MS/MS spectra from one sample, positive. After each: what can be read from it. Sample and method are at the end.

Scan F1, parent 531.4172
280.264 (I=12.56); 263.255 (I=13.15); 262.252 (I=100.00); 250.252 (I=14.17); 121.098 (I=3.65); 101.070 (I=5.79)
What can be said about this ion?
Tentative composition C32H60KO3+. Another ion of the same compound would help confirm this. Some main peaks are unassigned, so the spectrum may be mixed. Retention time: 641 s.

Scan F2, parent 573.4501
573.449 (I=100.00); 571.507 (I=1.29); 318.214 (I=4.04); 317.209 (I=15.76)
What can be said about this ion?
Tentative composition C34H62NaO5+. A better scan would help confirm this. (p = 0.74). Retention time: 653 s.
Peaks:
573.449 C34H62NaO5+ precursor
317.209 C18H30NaO3+

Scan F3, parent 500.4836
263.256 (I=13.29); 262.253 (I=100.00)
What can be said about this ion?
Tentative composition C34H62NO+. Another ion of the same compound would help confirm this. (p = 0.80). Retention time: 662 s.
Peaks:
262.253 C18H32N+

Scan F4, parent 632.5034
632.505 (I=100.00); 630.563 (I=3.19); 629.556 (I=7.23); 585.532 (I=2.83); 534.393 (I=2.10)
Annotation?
Likely inorganic or metal-containing ion. (p = 0.65). Retention time: 676 s.

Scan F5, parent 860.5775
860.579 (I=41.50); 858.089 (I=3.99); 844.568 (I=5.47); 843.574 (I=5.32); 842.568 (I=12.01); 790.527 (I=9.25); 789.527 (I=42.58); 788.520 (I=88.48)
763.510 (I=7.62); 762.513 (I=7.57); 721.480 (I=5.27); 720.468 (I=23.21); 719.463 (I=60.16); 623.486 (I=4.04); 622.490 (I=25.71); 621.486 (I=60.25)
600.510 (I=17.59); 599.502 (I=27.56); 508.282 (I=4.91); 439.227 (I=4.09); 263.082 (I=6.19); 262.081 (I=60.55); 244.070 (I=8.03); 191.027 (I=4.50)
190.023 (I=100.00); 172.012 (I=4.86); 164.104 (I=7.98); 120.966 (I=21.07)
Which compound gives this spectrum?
Tentative composition C47H84NNaO9P+. Likely class: Glycerophospholipids. (p = 0.53). Retention time: 678 s.
Peaks:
860.579 C47H84NNaO9P+ precursor
842.568 C47H82NNaO8P+
721.480 C41H70O8P+
508.282 C27H43NO6P+
262.081 C8H18NNaO5P+
244.070 C8H16NNaO4P+
190.023 C4H10NNaO4P+
172.012 C4H8NNaO3P+
164.104 C8H15NNaO+

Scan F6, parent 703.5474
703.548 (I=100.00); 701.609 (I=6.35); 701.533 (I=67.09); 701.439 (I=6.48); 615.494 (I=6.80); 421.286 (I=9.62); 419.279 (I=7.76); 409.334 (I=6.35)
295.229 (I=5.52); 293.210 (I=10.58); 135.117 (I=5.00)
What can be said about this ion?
Tentative composition C43H75O7+. Another ion of the same compound would help confirm this. Retention time: 702 s.

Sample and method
Source given for the study: food metagenome
Mass spectrometer: maXis
Run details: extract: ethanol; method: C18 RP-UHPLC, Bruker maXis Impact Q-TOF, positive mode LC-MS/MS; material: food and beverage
Study: Global Foodomics dataset 3500
